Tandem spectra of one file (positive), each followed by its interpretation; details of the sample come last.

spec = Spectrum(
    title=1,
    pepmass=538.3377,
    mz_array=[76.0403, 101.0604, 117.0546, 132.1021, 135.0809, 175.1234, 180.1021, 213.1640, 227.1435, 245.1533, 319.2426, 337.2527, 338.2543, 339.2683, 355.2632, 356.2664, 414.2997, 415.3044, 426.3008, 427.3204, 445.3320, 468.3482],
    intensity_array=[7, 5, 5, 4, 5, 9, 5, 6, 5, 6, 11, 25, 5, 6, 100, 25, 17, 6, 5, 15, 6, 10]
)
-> Best ion formula, uncertain: C29H48NO8+. Eluted at 657 s.

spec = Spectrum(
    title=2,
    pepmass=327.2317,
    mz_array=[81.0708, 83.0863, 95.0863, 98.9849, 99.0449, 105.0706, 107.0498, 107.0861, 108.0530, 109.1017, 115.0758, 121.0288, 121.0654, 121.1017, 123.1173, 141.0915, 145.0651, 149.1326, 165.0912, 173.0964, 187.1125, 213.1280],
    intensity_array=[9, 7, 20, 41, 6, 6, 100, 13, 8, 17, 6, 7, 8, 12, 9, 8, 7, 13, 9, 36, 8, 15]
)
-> Ion C22H31O2+, likely [M+H]+ of C22H30O2; structure open. Eluted at 659 s.

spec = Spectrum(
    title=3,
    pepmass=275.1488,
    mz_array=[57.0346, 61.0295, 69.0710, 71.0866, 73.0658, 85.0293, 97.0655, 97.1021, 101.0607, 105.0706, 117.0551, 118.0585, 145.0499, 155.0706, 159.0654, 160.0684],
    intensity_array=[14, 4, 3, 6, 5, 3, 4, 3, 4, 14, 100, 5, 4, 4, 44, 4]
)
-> Ion C13H23O6+, likely [M+H]+ of C13H22O6; structure open. Eluted at 659 s.

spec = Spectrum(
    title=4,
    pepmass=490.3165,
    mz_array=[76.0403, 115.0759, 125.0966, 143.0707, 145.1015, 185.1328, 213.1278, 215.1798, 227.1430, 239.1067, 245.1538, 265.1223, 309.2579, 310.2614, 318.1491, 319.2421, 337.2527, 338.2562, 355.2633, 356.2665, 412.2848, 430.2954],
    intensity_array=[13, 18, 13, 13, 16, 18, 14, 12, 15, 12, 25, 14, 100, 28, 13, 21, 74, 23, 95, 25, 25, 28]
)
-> Ion C28H44NO6+, likely [M+H]+ of C28H43NO6; structure open. Likely class: Steroids and steroid derivatives. Eluted at 661 s.
Ranked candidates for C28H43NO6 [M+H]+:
  0.10 CC(=O)OC1CCC2(C)C(CCC3C2CC(=O)C2(C)C(C(C)CCC(=O)NCC(=O)O)CCC32)C1 (in silico)
  0.90 something else

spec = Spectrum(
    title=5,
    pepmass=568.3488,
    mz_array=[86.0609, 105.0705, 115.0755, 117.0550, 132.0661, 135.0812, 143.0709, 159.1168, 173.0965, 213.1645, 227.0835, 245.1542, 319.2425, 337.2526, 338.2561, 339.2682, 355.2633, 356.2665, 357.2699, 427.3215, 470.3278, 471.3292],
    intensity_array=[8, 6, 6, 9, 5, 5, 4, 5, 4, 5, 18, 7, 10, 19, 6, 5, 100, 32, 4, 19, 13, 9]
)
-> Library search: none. Formula: undetermined. By mass alone: 117.0550 C5H9O3+, 105.0705 C8H9+, 86.0609 C4H8NO+. Eluted at 662 s.

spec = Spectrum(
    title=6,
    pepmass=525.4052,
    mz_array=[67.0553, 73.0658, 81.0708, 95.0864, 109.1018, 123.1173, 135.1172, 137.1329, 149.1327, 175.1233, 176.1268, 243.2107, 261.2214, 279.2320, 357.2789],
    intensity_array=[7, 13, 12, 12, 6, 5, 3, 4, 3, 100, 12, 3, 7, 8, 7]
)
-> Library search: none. Formula candidates: C33H53N2O3+ (94% of fragment height). By mass alone: 95.0864 C7H11+, 81.0708 C6H9+, 73.0658 C4H9O+. Eluted at 662 s.

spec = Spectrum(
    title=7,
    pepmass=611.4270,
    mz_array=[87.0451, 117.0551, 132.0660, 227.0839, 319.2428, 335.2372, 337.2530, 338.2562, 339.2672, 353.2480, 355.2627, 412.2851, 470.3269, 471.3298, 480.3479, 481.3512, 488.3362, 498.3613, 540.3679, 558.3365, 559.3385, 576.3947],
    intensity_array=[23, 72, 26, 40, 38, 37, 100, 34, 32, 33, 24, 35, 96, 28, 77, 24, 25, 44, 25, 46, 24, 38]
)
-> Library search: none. Formula: undetermined. Losses from the precursor: H2O + NH3 to 576.3947. By mass alone: 132.0660 C5H10NO3+, 117.0551 C5H9O3+, 87.0451 C4H7O2+. Eluted at 665 s.

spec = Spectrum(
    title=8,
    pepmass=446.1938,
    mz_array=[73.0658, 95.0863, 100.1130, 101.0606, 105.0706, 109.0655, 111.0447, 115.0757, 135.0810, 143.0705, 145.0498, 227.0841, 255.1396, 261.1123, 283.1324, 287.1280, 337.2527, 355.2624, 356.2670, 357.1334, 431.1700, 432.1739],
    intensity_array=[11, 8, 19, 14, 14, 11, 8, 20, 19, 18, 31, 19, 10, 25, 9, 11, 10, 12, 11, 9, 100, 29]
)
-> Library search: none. Formula candidates: C20H33NO8P+ (82% of fragment height). By mass alone: 135.0810 C9H11O+, 101.0606 C5H9O2+, 100.1130 C6H14N+. Eluted at 665 s.

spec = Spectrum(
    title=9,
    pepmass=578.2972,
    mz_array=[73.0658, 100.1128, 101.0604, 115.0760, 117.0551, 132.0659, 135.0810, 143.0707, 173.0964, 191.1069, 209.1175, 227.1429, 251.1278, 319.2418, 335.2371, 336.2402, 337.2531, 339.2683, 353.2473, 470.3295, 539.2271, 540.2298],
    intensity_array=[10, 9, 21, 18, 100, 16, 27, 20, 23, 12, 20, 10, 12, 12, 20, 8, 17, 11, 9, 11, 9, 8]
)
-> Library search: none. Formula candidates: C30H44NO10+ (96% of fragment height). By mass alone: 117.0551 C5H9O3+, 115.0760 C6H11O2+, 101.0604 C5H9O2+. Eluted at 669 s.

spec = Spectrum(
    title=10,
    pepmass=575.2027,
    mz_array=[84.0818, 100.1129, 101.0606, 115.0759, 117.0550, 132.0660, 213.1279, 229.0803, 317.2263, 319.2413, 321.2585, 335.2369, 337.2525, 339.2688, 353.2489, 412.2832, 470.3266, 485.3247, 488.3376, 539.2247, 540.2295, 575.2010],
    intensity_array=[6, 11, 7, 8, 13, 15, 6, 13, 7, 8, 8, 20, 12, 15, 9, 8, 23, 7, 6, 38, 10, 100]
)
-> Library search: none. Formula: undetermined. By mass alone: 132.0660 C5H10NO3+, 117.0550 C5H9O3+, 100.1129 C6H14N+. Eluted at 670 s.

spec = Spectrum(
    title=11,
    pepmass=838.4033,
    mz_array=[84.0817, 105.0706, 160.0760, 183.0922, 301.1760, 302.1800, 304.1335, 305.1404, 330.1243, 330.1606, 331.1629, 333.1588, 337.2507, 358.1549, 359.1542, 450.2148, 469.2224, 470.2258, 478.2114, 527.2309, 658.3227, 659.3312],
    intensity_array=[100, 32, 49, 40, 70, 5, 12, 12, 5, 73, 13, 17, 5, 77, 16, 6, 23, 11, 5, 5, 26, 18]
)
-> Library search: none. Formula: undetermined. By mass alone: 105.0706 C8H9+, 84.0817 C5H10N+. Possible markers: 84.0817 (lysine or pipecolate immonium). Eluted at 672 s.

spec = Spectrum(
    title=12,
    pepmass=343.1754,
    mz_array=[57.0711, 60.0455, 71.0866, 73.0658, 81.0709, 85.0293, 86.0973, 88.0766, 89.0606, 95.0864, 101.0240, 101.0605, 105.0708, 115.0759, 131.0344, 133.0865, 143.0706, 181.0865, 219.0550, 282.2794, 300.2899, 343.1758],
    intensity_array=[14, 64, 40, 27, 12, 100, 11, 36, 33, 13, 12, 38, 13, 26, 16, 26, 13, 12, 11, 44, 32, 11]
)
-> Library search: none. Formula: undetermined. By mass alone: 85.0293 C4H5O2+, 71.0866 C5H11+, 60.0455 C2H6NO+. Eluted at 675 s.

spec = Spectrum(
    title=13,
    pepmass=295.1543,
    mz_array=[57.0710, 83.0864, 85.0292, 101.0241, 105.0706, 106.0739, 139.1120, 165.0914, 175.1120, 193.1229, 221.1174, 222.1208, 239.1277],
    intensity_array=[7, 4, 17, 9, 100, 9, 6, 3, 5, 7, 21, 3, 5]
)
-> Best ion formula, uncertain: C16H23O5+. Eluted at 675 s.

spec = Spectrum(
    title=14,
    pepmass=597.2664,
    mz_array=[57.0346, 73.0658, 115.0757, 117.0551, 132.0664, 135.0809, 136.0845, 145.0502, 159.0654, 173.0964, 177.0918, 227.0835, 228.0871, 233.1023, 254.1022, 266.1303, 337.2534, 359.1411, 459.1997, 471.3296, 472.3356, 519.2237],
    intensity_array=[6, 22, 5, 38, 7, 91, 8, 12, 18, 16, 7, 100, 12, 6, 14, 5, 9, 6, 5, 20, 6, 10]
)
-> Best ion formula, uncertain: C31H42NaO10+. Eluted at 676 s.

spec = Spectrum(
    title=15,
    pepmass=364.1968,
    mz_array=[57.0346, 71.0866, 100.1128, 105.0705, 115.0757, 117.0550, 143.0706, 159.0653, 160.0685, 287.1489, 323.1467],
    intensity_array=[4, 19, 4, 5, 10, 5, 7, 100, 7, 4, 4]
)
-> Best ion formula, uncertain: C16H30NO8+. Eluted at 676 s.

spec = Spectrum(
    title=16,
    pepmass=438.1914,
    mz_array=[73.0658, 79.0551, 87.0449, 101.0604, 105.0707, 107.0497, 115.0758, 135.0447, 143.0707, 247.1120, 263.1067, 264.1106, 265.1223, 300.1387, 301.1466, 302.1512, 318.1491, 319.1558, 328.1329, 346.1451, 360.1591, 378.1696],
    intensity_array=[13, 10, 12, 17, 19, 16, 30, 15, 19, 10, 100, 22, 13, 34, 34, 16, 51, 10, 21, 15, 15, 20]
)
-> Ion C25H28NO6+, likely [M+H]+ of C25H27NO6; structure open. Eluted at 678 s.

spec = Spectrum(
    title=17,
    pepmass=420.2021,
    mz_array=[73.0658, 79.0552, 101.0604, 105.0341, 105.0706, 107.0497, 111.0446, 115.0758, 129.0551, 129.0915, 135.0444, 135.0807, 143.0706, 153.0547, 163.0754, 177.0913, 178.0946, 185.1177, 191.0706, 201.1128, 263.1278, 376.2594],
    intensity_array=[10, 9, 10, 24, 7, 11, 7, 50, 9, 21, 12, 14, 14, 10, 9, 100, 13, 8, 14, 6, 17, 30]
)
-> Best ion formula, uncertain: C22H30NO7+. Eluted at 679 s.

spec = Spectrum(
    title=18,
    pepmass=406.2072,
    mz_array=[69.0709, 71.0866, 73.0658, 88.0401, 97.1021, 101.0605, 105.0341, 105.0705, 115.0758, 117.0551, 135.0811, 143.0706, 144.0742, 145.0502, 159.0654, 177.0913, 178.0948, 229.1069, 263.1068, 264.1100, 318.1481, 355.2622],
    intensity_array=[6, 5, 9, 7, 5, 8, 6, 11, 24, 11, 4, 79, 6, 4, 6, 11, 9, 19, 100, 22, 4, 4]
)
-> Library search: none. Formula: undetermined. By mass alone: 117.0551 C5H9O3+, 105.0705 C8H9+, 73.0658 C4H9O+. Eluted at 680 s.

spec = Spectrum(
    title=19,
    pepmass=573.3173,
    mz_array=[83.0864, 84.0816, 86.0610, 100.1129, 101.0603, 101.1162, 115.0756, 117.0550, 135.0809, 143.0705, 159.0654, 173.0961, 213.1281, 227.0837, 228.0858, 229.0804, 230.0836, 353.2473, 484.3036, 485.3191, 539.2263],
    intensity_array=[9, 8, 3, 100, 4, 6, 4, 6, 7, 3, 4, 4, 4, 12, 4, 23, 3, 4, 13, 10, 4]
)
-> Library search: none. Formula candidates: C31H45N2O8+ (87% of fragment height). By mass alone: 100.1129 C6H14N+, 84.0816 C5H10N+, 83.0864 C6H11+. Eluted at 681 s.

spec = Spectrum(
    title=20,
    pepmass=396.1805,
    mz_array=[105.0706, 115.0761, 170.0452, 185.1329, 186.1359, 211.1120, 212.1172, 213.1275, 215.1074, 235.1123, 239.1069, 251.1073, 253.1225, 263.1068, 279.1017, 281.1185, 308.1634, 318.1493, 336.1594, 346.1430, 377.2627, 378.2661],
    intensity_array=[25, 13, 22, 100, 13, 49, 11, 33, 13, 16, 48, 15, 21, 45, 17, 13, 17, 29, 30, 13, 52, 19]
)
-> Ion C23H26NO5+, likely [M+H]+ of C23H25NO5; structure open. Eluted at 682 s.

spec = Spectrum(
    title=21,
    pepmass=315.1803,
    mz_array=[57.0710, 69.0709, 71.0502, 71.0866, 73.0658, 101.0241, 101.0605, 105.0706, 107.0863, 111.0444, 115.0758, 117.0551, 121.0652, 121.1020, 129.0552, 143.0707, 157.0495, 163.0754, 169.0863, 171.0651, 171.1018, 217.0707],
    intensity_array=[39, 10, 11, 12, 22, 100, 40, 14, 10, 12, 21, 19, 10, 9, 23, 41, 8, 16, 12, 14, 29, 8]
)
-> Best ion formula, uncertain: C16H27O6+. Eluted at 683 s.

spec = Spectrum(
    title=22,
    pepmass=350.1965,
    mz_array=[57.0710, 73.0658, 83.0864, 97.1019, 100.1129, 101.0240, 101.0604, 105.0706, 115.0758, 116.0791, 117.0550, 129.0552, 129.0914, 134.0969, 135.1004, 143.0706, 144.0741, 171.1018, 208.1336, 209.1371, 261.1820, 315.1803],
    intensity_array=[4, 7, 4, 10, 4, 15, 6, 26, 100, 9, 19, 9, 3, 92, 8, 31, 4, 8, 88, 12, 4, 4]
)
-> Best ion formula, uncertain: C19H28NO5+. Eluted at 684 s.

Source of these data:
Organism or sample type: Fusarium fujikuroi
Mass spectrometer: Q Exactive
Study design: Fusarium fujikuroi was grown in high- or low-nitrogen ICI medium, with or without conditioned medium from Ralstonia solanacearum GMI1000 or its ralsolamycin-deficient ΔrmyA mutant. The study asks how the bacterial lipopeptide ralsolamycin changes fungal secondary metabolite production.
This injection: material: culture extract; medium: high-nitrogen ICI medium (60 mM NH4NO3); treatment: unconditioned medium control
Data set: Fusarium
